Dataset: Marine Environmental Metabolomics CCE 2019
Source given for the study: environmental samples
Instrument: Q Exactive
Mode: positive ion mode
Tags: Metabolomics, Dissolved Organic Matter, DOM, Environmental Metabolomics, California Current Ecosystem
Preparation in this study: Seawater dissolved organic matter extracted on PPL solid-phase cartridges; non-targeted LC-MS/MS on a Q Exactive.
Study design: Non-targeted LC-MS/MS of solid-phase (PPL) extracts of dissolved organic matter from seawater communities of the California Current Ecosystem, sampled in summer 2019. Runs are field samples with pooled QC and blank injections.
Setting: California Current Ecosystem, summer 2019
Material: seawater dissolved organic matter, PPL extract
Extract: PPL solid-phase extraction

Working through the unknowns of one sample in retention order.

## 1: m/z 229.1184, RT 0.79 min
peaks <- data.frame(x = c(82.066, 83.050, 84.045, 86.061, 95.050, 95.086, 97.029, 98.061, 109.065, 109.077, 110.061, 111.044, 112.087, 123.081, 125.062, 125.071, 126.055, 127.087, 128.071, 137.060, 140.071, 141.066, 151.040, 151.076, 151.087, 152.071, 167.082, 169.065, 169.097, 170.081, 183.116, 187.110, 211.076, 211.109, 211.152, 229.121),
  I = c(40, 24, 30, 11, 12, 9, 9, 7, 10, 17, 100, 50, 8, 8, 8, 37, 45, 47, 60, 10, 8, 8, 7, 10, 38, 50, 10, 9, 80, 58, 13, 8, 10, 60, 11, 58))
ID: Losses from the precursor: H2O to 211.109, C2H4O2 to 169.097. Fragments with one fitting formula: 167.082 C8H11N2O2+, 140.071 C7H10NO2+, 128.071 C6H10NO2+, 127.087 C6H11N2O+, 126.055 C6H8NO2+, 125.071 C6H9N2O+, 123.081 C8H11O+, 112.087 C5H10N3+, 111.044 C6H7O2+, 110.061 C6H8NO+, 109.077 C6H9N2+, 109.065 C7H9O+, 98.061 C5H8NO+, 97.029 C5H5O2+, 95.086 C7H11+, 95.050 C6H7O+, 86.061 C4H8NO+, 84.045 C4H6NO+, 83.050 C5H7O+, 82.066 C5H8N+. Often a marker: 84.045 (glutamate or glutamine fragment); isomers are possible. No confident formula. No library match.

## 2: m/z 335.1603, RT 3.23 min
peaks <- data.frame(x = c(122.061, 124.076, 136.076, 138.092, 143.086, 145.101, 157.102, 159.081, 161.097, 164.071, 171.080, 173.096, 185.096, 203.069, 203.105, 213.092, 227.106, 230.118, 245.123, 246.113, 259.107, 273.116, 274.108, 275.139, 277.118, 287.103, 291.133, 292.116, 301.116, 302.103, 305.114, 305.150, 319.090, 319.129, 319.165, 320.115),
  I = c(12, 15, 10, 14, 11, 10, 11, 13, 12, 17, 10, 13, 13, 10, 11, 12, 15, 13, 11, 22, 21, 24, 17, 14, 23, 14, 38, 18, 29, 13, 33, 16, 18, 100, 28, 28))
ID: Losses from the precursor: CH2O to 305.150, C2H4O2 to 275.139. Fragments with one fitting formula: 157.102 C12H13+, 143.086 C11H11+, 138.092 C8H12NO+, 136.076 C8H10NO+, 124.076 C7H10NO+, 122.061 C7H8NO+. No confident formula. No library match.

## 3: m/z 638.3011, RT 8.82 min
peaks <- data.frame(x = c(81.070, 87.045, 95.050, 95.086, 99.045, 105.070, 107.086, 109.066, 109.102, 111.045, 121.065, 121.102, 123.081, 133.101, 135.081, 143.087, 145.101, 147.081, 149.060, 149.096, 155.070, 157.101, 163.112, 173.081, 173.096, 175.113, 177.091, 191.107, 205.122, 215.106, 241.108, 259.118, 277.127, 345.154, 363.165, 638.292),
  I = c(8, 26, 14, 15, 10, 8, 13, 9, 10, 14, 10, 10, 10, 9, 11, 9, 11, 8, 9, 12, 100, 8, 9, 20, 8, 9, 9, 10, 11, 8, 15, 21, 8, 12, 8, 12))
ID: Fragments with one fitting formula: 155.070 C8H11O3+, 149.096 C10H13O+, 143.087 C11H11+, 135.081 C9H11O+, 123.081 C8H11O+, 121.102 C9H13+, 121.065 C8H9O+, 111.045 C6H7O2+, 109.102 C8H13+, 109.066 C7H9O+, 107.086 C8H11+, 105.070 C8H9+, 99.045 C5H7O2+, 95.086 C7H11+, 95.050 C6H7O+, 87.045 C4H7O2+, 81.070 C6H9+. No confident formula. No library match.

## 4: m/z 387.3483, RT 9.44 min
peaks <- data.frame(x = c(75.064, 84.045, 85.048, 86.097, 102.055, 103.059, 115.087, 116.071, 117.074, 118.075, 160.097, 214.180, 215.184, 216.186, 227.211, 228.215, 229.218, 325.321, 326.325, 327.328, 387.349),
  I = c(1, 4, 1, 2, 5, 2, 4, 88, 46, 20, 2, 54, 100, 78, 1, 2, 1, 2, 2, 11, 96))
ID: Losses from the precursor: C2H4O2 to 327.328. Fragments with one fitting formula: 116.071 C5H10NO2+, 102.055 C4H8NO2+. No confident formula. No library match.

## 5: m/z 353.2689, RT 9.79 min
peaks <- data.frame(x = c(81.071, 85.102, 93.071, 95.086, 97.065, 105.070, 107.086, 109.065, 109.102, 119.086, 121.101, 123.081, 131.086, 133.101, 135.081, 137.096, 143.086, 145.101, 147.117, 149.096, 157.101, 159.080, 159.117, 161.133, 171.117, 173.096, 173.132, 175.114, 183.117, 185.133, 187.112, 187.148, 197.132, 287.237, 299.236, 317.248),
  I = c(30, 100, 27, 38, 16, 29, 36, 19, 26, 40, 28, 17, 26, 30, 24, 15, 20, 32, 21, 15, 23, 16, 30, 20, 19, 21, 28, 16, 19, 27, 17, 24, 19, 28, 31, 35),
  ann = c("C6H9+", "C6H13+", "C7H9+", "C7H11+", "C6H9O+", "C8H9+", "C8H11+", "C7H9O+", "C8H13+", "C9H11+", "C9H13+", "C8H11O+", "C10H11+", NA, "C9H11O+", "C9H13O+", "C11H11+", NA, "C11H15+", "C10H13O+", "C12H13+ (C9H24O4 lost)", NA, "C12H15+ (C9H22O4 lost)", "C12H17+ (C9H20O4 lost)", "C13H15+ (C8H22O4 lost)", "C12H13O+ (C9H24O3 lost)", "C13H17+ (C8H20O4 lost)", NA, "C14H15+ (C7H22O4 lost)", "C14H17+ (C7H20O4 lost)", "C13H15O+ (C8H22O3 lost)", "C14H19+ (C7H18O4 lost)", NA, NA, NA, "C21H33O2+ (2 H2O lost)"))
ID: Ion C21H37O4+, likely [M+H]+ of C21H36O4; structure open.

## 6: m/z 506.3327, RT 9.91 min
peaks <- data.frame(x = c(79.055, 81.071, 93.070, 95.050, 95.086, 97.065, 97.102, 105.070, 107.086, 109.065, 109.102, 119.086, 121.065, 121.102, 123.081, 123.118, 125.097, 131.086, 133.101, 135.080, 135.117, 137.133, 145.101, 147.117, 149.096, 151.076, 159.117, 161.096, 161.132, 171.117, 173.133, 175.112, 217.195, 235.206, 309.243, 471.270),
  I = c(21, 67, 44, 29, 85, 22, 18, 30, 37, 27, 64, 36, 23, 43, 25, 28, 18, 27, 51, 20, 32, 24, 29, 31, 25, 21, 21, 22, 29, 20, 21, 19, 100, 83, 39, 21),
  ann = c("C6H7+", "C6H9+", "C7H9+", "C6H7O+", "C7H11+", "C6H9O+", "C7H13+", "C8H9+", "C8H11+", "C7H9O+", "C8H13+", "C9H11+", "C8H9O+", "C9H13+", "C8H11O+", "C9H15+", "C8H13O+", "C10H11+", NA, "C9H11O+", "C10H15+", "C10H17+", NA, "C11H15+", "C10H13O+", "C9H11O2+", "C12H15+", "C11H13O+", NA, "C13H15+", "C13H17+", "C12H15O+", "C16H25+", "C16H27O+", "C19H33O3+ (C6H15NO6 lost)", NA))
ID: Ion C25H48NO9+, likely [M+NH4]+ of C25H44O9; structure open.

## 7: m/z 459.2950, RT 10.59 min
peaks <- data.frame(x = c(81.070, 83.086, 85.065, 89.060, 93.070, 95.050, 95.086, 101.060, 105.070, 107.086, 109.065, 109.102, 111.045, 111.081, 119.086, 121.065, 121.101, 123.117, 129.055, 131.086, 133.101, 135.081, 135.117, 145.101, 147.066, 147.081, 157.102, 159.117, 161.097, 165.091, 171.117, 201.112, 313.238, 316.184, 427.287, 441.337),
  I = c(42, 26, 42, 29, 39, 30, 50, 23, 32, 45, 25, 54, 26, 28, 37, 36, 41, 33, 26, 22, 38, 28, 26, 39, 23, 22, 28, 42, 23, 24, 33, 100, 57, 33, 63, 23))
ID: Losses from the precursor: C6H10O4 to 313.238. Fragments with one fitting formula: 171.117 C13H15+, 159.117 C12H15+, 157.102 C12H13+, 135.117 C10H15+, 135.081 C9H11O+, 131.086 C10H11+, 129.055 C6H9O3+, 123.117 C9H15+, 121.101 C9H13+, 121.065 C8H9O+, 119.086 C9H11+, 111.081 C7H11O+, 111.045 C6H7O2+, 109.102 C8H13+, 109.065 C7H9O+, 107.086 C8H11+, 105.070 C8H9+, 101.060 C5H9O2+, 95.086 C7H11+, 95.050 C6H7O+, 93.070 C7H9+, 89.060 C4H9O2+, 85.065 C5H9O+, 83.086 C6H11+, 81.070 C6H9+. Often a marker: 89.060 (polyethylene glycol unit); isomers are possible. No confident formula. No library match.

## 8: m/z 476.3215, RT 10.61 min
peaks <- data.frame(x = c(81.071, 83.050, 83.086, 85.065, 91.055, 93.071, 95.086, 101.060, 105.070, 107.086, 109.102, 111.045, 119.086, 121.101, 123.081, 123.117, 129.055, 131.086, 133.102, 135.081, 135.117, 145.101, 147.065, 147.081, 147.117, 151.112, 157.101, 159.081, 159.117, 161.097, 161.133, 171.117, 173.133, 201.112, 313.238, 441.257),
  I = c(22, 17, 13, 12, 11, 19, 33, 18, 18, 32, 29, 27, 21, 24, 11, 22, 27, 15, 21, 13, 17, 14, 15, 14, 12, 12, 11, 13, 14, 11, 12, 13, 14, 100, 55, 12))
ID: Fragments with one fitting formula: 173.133 C13H17+, 161.133 C12H17+, 159.117 C12H15+, 157.101 C12H13+, 147.117 C11H15+, 135.117 C10H15+, 135.081 C9H11O+, 131.086 C10H11+, 129.055 C6H9O3+, 123.117 C9H15+, 123.081 C8H11O+, 121.101 C9H13+, 119.086 C9H11+, 111.045 C6H7O2+, 109.102 C8H13+, 107.086 C8H11+, 105.070 C8H9+, 101.060 C5H9O2+, 95.086 C7H11+, 93.071 C7H9+, 91.055 C7H7+, 85.065 C5H9O+, 83.086 C6H11+, 83.050 C5H7O+, 81.071 C6H9+. No confident formula. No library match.

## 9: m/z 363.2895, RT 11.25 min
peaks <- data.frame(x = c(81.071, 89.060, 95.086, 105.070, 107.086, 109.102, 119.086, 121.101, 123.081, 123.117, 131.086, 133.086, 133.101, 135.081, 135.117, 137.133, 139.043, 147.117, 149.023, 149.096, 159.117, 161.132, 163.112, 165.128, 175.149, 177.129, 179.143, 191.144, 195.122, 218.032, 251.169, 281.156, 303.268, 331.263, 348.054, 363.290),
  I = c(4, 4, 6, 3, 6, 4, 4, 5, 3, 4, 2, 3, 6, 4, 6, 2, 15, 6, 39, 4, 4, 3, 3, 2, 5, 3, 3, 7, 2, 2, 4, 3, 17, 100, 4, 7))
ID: Ion C23H39O3+, likely [M+H]+ of C23H38O3; structure open.

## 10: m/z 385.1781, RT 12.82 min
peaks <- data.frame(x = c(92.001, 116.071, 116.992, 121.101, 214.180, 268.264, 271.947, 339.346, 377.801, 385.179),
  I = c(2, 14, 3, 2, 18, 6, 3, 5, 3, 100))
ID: Fragments with one fitting formula: 121.101 C9H13+, 116.071 C5H10NO2+. No confident formula. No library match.
